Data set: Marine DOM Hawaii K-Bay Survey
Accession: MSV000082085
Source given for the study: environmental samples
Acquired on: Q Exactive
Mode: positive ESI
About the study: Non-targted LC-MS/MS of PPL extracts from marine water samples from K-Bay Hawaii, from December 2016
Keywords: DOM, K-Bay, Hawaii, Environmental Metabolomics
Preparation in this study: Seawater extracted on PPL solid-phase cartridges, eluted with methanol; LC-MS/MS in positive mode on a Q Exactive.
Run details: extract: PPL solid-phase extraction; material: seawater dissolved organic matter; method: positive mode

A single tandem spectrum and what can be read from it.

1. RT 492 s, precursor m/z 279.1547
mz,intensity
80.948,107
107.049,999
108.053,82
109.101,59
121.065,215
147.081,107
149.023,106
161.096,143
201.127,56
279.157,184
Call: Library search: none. Formula: undetermined.
